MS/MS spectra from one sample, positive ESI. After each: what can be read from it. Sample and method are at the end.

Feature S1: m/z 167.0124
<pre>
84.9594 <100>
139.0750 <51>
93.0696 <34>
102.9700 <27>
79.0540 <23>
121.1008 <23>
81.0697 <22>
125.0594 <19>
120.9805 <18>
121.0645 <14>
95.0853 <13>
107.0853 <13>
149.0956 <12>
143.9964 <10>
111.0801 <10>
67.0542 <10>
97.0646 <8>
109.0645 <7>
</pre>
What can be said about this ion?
Reads as calcium adduct ion (CaC5H7N2O2+). This scan alone may not settle the call. Observed at 136 s.

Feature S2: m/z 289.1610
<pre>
163.0722 <100>
130.0648 <77>
195.0984 <59> = C7H11N6O+ (C3H10O3 lost)
165.0878 <44>
225.1091 <28> = C8H13N6O2+ (C2H8O2 lost)
151.0722 <24>
239.1245 <14> = C9H15N6O2+ (CH6O2 lost)
181.0827 <13>
131.0683 <13>
177.0878 <11> = C7H9N6+ (C3H12O4 lost)
257.1350 <8> = C9H17N6O3+ (CH4O lost)
207.0987 <7> = C8H11N6O+ (C2H10O3 lost)
271.0594 <6>
271.0988 <5>
93.0696 <5>
227.1239 <4> = C8H15N6O2+ (C2H6O2 lost)
71.0490 <4> = C4H7O+
164.0764 <3>
</pre>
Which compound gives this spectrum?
C10H21N6O4+; most likely C10H20N6O4 as [M+H]+. No structure assigned. Likely class: Organooxygen compounds. Observed at 147 s.
Ranked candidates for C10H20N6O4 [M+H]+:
- COCNc1nc(NCOC)nc(N(CO)COC)n1 0.33
- COCN(CO)c1nc(N)nc(N(COC)COC)n1 0.23
- something else 0.44

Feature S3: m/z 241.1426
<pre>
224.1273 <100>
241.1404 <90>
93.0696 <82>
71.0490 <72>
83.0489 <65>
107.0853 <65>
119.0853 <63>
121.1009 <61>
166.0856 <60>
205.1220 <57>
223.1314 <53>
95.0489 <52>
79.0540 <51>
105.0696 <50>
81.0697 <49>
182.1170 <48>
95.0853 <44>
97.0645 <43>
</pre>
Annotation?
Precursor loses H2O to 223.1314, 2 H2O to 205.1220, C6H10O4 to 95.0853. By mass alone: 119.0853 C9H11+, 107.0853 C8H11+, 105.0696 C8H9+, 97.0645 C6H9O+, 95.0853 C7H11+, 95.0489 C6H7O+, 93.0696 C7H9+, 83.0489 C5H7O+, 81.0697 C6H9+, 79.0540 C6H7+, 71.0490 C4H7O+. Observed at 147 s.

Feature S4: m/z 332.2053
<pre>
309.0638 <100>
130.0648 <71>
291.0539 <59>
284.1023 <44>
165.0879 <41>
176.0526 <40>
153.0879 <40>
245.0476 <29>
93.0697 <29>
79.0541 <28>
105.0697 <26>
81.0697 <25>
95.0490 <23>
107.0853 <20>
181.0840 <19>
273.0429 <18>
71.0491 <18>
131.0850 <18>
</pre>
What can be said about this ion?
Tentative composition C16H30NO6+. This scan alone may not settle the call. Observed at 140 s.

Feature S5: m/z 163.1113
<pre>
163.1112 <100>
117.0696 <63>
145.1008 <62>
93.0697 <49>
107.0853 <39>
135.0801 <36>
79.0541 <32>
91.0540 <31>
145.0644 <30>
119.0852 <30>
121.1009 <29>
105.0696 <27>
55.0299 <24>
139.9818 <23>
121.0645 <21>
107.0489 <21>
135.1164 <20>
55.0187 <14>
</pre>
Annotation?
Tentative formulas, best first: C11H15O+ (score 0.96, explains 79%). If C11H15O+: fragment formulas: 145.1008 C11H13+, 135.1164 C10H15+, 135.0801 C9H11O+, 121.0645 C8H9O+, 119.0852 C9H11+, 117.0696 C9H9+, 107.0853 C8H11+, 107.0489 C7H7O+, 105.0696 C8H9+, 93.0697 C7H9+, 91.0540 C7H7+, 79.0541 C6H7+, 55.0187 C3H3O+. Precursor loses H2O to 145.1008, C2H4 to 135.0801, C3H6 to 121.0645, C2H6O to 117.0696. Observed at 153 s.

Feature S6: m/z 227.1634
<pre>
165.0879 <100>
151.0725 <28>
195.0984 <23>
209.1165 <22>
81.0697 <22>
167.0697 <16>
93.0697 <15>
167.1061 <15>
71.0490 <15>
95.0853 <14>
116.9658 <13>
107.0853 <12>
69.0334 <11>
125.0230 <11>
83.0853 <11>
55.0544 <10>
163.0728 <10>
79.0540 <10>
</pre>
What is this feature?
Composition C13H23O3+; not identified further. Some main peaks are unassigned, so the spectrum may be mixed. Observed at 147 s.

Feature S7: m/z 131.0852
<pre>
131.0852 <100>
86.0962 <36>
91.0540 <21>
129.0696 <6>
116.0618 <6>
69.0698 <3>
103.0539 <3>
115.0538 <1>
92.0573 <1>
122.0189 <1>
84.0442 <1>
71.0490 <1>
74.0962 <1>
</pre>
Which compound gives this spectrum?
By mass alone: 129.0696 C10H9+, 103.0539 C8H7+, 91.0540 C7H7+. Often a marker: 91.0540 (benzyl or tropylium); isomers are possible. Observed at 138 s.

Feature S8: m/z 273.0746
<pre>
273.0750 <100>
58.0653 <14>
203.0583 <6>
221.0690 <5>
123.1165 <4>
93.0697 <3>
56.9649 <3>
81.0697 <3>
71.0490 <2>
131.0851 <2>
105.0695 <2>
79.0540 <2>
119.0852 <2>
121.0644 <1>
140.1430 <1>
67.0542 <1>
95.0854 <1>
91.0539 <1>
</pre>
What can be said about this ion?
Tentative composition C15H13O5+. This scan alone may not settle the call. Observed at 150 s.

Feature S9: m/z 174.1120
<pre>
86.0961 <100> = C5H12N+ (C3H4O3 lost)
128.1066 <33> = C7H14NO+ (CH2O2 lost)
132.1015 <28> = C6H14NO2+ (C2H2O lost)
146.0595 <16>
130.0648 <5>
131.0852 <5>
129.0695 <5>
105.0696 <5>
147.0798 <4>
145.1007 <4>
79.0176 <4>
91.0539 <4>
87.0994 <3>
157.1006 <3>
119.0852 <3>
117.0695 <3>
67.0542 <2>
88.0228 <2>
</pre>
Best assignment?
[M+H]+ of C8H15NO3; a weak lead is N-acetyl-l-leucine, CC(=O)NC(CC(C)C)C(=O)O or something close to it. Likely class: Carboxylic acids and derivatives. Observed at 149 s.
Ranked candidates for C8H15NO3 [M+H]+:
- N-acetyl-l-leucine, CC(=O)NC(CC(C)C)C(=O)O 0.61
- N-Acetyl-allo-isoleucine, CCC(C)C(NC(C)=O)C(=O)O 0.06
- N-acetyl-d-norleucine, CCCCC(NC(C)=O)C(=O)O 0.06
- something else 0.27

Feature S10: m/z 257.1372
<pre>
163.0722 <100>
147.0801 <51> = C10H11O+ (C3H10O4 lost)
165.0879 <49>
71.0490 <40> = C4H7O+ (C9H14O4 lost)
151.0725 <37>
93.0696 <32> = C7H9+ (C6H12O5 lost)
195.0985 <28>
221.1167 <24> = C13H17O3+ (2 H2O lost)
95.0853 <22> = C7H11+ (C6H10O5 lost)
85.0282 <21> = C4H5O2+ (C9H16O3 lost)
97.0646 <21> = C6H9O+ (C7H12O4 lost)
119.0853 <18> = C9H11+ (C4H10O5 lost)
121.0644 <17> = C8H9O+ (C5H12O4 lost)
137.0959 <17> = C9H13O+ (C4H8O4 lost)
111.0438 <15> = C6H7O2+ (C7H14O3 lost)
81.0697 <15> = C6H9+ (C7H12O5 lost)
105.0696 <14> = C8H9+ (C5H12O5 lost)
123.0799 <14> = C8H11O+ (C5H10O4 lost)
</pre>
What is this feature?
C13H21O5+; most likely C13H20O5 as [M+H]+. No structure assigned. Observed at 141 s.

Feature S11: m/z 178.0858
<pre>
150.0909 <100> = C9H12NO+ (CO lost)
178.0856 <87> = C10H12NO2+ precursor
119.0488 <38> = C8H7O+ (C2H5NO lost)
161.0592 <22> = C10H9O2+ (NH3 lost)
105.0696 <21> = C8H9+ (C2H3NO2 lost)
133.0645 <18> = C9H9O+ (CH3NO lost)
58.0652 <15> = C3H8N+ (C7H4O2 lost)
91.0539 <15> = C7H7+ (C3H5NO2 lost)
133.1008 <12>
131.0852 <10>
95.0488 <10> = C6H7O+ (C4H5NO lost)
119.0852 <9> = C9H11+ (CHNO2 lost)
93.0697 <9> = C7H9+ (C3H3NO2 lost)
117.0695 <9> = C9H9+ (CH3NO2 lost)
160.0747 <9> = C10H10NO+ (H2O lost)
136.0753 <7> = C8H10NO+ (C2H2O lost)
121.0644 <7> = C8H9O+ (C2H3NO lost)
135.0437 <7> = C8H7O2+ (C2H5N lost)
</pre>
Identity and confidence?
Composition C10H12NO2+; not identified further. This scan alone may not settle the call. Observed at 149 s.

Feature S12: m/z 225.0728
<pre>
225.0728 <100> = C9H14NaO5+ precursor
71.0490 <28> = C4H7O+ (C5H7NaO4 lost)
207.1374 <24>
81.0697 <15> = C6H9+ (C3H5NaO5 lost)
163.0722 <14> = C8H12NaO2+ (CH2O3 lost)
97.0646 <12> = C6H9O+ (C3H5NaO4 lost)
125.0706 <11>
79.0540 <10> = C6H7+ (C3H7NaO5 lost)
166.0853 <10>
119.0852 <9>
93.0696 <9> = C7H9+ (C2H5NaO5 lost)
95.0852 <9> = C7H11+ (C2H3NaO5 lost)
105.0696 <9> = C8H9+ (CH5NaO5 lost)
123.0801 <9> = C8H11O+ (CH3NaO4 lost)
189.1268 <8>
95.0489 <8> = C6H7O+ (C3H7NaO4 lost)
182.1170 <8>
165.0901 <8>
</pre>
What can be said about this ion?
C9H14NaO5+; most likely C9H14O5 as [M+Na]+. No structure assigned. This scan alone may not settle the call. Observed at 142 s.

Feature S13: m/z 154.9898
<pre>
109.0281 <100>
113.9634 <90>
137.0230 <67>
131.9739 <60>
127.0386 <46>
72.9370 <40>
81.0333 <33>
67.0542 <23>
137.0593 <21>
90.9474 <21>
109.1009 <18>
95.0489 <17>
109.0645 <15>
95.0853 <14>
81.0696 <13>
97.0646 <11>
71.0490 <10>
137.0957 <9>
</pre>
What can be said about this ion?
Reads as iron adduct ion (FeC4H7N2O+). Observed at 133 s.

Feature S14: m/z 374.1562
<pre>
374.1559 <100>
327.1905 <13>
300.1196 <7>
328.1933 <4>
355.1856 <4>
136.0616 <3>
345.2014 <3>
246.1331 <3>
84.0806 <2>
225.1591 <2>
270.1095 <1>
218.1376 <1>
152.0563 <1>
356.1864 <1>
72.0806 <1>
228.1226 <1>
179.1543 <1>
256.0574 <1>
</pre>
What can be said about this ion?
Tentative composition C18H25NNaO6+. This scan alone may not settle the call. Observed at 151 s.

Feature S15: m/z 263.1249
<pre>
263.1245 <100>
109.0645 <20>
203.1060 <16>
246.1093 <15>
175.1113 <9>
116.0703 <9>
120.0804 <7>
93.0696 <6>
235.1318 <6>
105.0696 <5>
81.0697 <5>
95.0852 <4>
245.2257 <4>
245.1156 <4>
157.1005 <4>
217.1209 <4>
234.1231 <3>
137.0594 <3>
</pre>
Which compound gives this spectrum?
Precursor loses H2O to 245.1156. By mass alone: 120.0804 C8H10N+, 116.0703 C5H10NO2+, 109.0645 C7H9O+, 105.0696 C8H9+, 95.0852 C7H11+, 93.0696 C7H9+, 81.0697 C6H9+. Often a marker: 120.0804 (phenylalanine immonium); isomers are possible. Observed at 145 s.

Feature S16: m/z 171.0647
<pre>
83.0853 <100> = C6H11+ (C2O4 lost)
125.0593 <97> = C7H9O2+ (CH2O2 lost)
129.0906 <52>
171.0651 <32> = C8H11O4+ precursor
111.0801 <29>
69.0698 <28> = C5H9+ (C3H2O4 lost)
55.0544 <25> = C4H7+ (C4H4O4 lost)
143.0851 <17>
153.0542 <15> = C8H9O3+ (H2O lost)
97.0645 <14> = C6H9O+ (C2H2O3 lost)
111.0437 <14> = C6H7O2+ (C2H4O2 lost)
84.0886 <13>
87.0802 <12> = C5H11O+ (C3O3 lost)
112.0517 <11>
89.0706 <10>
130.0939 <8>
129.0699 <8>
148.9766 <6>
</pre>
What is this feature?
C8H11O4+; most likely C8H10O4 as [M+H]+. No structure assigned. Observed at 150 s.
Ranked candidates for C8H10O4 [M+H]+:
- Penicillic acid, C=C(C)C(=O)C(=CC(=O)O)OC 0.14
- 5-hydroxy-4-methoxy-5-prop-1-en-2-ylfuran-2-one, C=C(C)C1(O)OC(=O)C=C1OC 0.06
- something else 0.80

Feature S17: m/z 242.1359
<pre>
242.1356 <100> = C10H21NNaO4+ precursor
151.0723 <24> = C7H12NaO2+ (C3H9NO2 lost)
181.0830 <13> = C8H14NaO3+ (C2H7NO lost)
71.0490 <12> = C4H7O+ (C6H14NNaO3 lost)
93.0696 <9> = C7H9+ (C3H12NNaO4 lost)
163.0724 <9>
105.0696 <6> = C8H9+ (C2H12NNaO4 lost)
97.0645 <5> = C6H9O+ (C4H12NNaO3 lost)
95.0488 <4> = C6H7O+ (C4H14NNaO3 lost)
119.0853 <4> = C9H11+ (CH10NNaO4 lost)
81.0697 <4> = C6H9+ (C4H12NNaO4 lost)
67.0542 <4> = C5H7+ (C5H14NNaO4 lost)
85.0282 <4> = C4H5O2+ (C6H16NNaO2 lost)
125.0342 <4>
224.1271 <4>
95.0853 <3> = C7H11+ (C3H10NNaO4 lost)
107.0852 <3> = C8H11+ (C2H10NNaO4 lost)
79.0541 <3> = C6H7+ (C4H14NNaO4 lost)
</pre>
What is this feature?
Tentative composition C10H21NNaO4+. Another ion of the same compound would help confirm this. Observed at 138 s.

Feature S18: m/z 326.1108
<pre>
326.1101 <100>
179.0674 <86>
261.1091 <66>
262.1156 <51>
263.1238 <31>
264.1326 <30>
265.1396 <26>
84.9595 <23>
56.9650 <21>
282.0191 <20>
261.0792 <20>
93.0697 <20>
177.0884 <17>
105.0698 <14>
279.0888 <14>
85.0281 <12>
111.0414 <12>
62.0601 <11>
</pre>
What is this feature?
By mass alone: 105.0698 C8H9+, 93.0697 C7H9+, 85.0281 C4H5O2+, 62.0601 C2H8NO+. Observed at 143 s.

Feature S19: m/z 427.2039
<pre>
427.2027 <100> = C18H32N2NaO8+ precursor
265.1516 <84> = C12H22N2NaO3+ (C6H10O5 lost)
307.1618 <38> = C14H24N2NaO4+ (C4H8O4 lost)
263.1362 <9> = C12H20N2NaO3+ (C6H12O5 lost)
266.1551 <7>
277.1516 <7> = C13H22N2NaO3+ (C5H10O5 lost)
145.0167 <6>
349.1718 <5> = C16H26N2NaO5+ (C2H6O3 lost)
337.1736 <5>
163.0273 <5>
56.9649 <5>
151.0723 <4> = C7H12NaO2+
308.1654 <4>
391.1830 <4>
84.0805 <3>
150.0883 <3>
281.1054 <2>
251.0942 <2>
</pre>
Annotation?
Tentative composition C18H32N2NaO8+. Observed at 147 s.

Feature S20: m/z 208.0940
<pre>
71.0490 <100> = C4H7O+ (C5H8NNaO2 lost)
79.0540 <93> = C6H7+ (C3H8NNaO3 lost)
97.0646 <84> = C6H9O+ (C3H6NNaO2 lost)
67.0542 <83> = C5H7+ (C4H8NNaO3 lost)
93.0697 <73> = C7H9+ (C2H6NNaO3 lost)
81.0697 <70> = C6H9+ (C3H6NNaO3 lost)
84.9594 <68>
119.0852 <63> = C9H11+ (H4NNaO3 lost)
105.0696 <62> = C8H9+ (CH6NNaO3 lost)
95.0853 <58> = C7H11+ (C2H4NNaO3 lost)
123.0801 <52> = C8H11O+ (CH4NNaO2 lost)
120.0806 <49> = C8H10N+ (CH5NaO3 lost)
145.1008 <45>
85.0645 <45> = C5H9O+ (C4H6NNaO2 lost)
91.0540 <45> = C7H7+ (C2H8NNaO3 lost)
107.0852 <44> = C8H11+ (CH4NNaO3 lost)
189.1270 <43>
133.1008 <40>
</pre>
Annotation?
C9H15NNaO3+; most likely C9H15NO3 as [M+Na]+. No structure assigned. Another ion of the same compound would help confirm this. Observed at 138 s.

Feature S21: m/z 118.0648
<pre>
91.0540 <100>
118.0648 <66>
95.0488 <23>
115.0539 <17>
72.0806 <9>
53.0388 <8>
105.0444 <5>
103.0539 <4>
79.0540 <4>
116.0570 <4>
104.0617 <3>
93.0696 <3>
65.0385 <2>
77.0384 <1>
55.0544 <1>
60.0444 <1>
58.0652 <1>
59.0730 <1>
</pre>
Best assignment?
Tentative formulas, best first: C8H8N+ (score 0.92, explains 54%). If C8H8N+: peaks explained: 91.0540 C7H7+, 79.0540 C6H7+, 53.0388 C4H5+. Precursor loses HCN to 91.0540. Observed at 152 s.

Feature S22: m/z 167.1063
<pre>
84.9594 <100>
81.0697 <65> = C6H9+ (C4H6O2 lost)
93.0696 <45> = C7H9+ (C3H6O2 lost)
121.1008 <43>
79.0540 <40> = C6H7+ (C4H8O2 lost)
167.1058 <37> = C10H15O2+ precursor
125.0594 <37> = C7H9O2+ (C3H6 lost)
107.0852 <29> = C8H11+ (C2H4O2 lost)
102.9700 <28>
121.0645 <28> = C8H9O+ (C2H6O lost)
149.0955 <23> = C10H13O+ (H2O lost)
109.0645 <23> = C7H9O+ (C3H6O lost)
127.0750 <23> = C7H11O2+ (C3H4 lost)
85.0645 <21> = C5H9O+ (C5H6O lost)
97.0646 <16> = C6H9O+ (C4H6O lost)
94.0649 <16>
120.9805 <16>
122.0597 <14>
</pre>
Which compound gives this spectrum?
C10H15O2+; most likely C10H14O2 as [M+H]+. No structure assigned. Observed at 147 s.
Ranked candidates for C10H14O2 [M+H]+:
- Perillic acid, C=C(C)C1CC=C(C(=O)O)CC1 0.10
- myrtenic acid, CC1(C)C2CC=C(C(=O)O)C1C2 0.06
- something else 0.84

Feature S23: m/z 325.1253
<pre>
325.1240 <100> = C14H22NaO7+ precursor
261.1091 <56> = C13H18NaO4+ (CH2O2 + H2O lost)
262.1170 <42> = C13H19NaO4+•
265.1396 <38>
261.0794 <23>
84.9595 <23>
177.0882 <20> = C9H14NaO2+ (C5H8O5 lost)
279.0905 <18>
56.9649 <16>
111.0413 <14> = C4H8NaO2+
62.0602 <14>
93.0696 <12> = C7H9+
105.0697 <11> = C8H9+
243.0687 <10>
297.1801 <10>
293.0996 <8> = C13H18NaO6+ (CH4O lost)
307.1156 <7> = C14H20NaO6+ (H2O lost)
71.0490 <7> = C4H7O+
</pre>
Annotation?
Tentative composition C14H22NaO7+. Another ion of the same compound would help confirm this. Observed at 144 s.

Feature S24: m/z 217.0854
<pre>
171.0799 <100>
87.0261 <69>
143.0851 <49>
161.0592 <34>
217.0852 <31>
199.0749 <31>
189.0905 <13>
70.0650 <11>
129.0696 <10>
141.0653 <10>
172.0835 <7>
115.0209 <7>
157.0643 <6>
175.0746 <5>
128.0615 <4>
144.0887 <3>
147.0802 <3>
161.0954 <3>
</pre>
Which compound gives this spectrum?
Precursor loses H2O to 199.0749, CO to 189.0905, CH2O2 to 171.0799, C2H2O3 to 143.0851. By mass alone: 143.0851 C11H11+, 141.0653 C6H9N2O2+, 129.0696 C10H9+, 70.0650 C4H8N+. Observed at 139 s.

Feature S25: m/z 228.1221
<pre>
147.0800 <100> = C10H11O+ (CH7NO3 lost)
81.0697 <26> = C6H9+ (C5H9NO4 lost)
93.0696 <18> = C7H9+ (C4H9NO4 lost)
167.1061 <17> = C10H15O2+ (CH3NO2 lost)
95.0853 <16> = C7H11+ (C4H7NO4 lost)
85.0282 <16> = C4H5O2+ (C7H13NO2 lost)
209.1165 <14>
167.0697 <14> = C9H11O3+ (C2H7NO lost)
99.0801 <11> = C6H11O+ (C5H7NO3 lost)
79.0541 <11> = C6H7+ (C5H11NO4 lost)
165.0883 <10>
131.0852 <10> = C10H11+ (CH7NO4 lost)
105.0696 <10> = C8H9+ (C3H9NO4 lost)
107.0852 <10> = C8H11+ (C3H7NO4 lost)
121.1009 <10>
67.0541 <9> = C5H7+ (C6H11NO4 lost)
109.1010 <9> = C8H13+ (C3H5NO4 lost)
83.0125 <9> = C4H3O2+ (C7H15NO2 lost)
</pre>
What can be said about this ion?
C11H18NO4+; most likely C11H14O4 as [M+NH4]+. No structure assigned. Observed at 135 s.

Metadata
Source: Alternaria
Instrument: Q Exactive
Preparation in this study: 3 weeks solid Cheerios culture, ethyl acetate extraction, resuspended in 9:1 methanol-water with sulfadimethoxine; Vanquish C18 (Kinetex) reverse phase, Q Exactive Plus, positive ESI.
Time: 3 weeks
Extract: ethyl acetate
Method: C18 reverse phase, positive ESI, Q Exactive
Material: fungal culture extract
Title: Chemical and Genetic Fungal Diversity
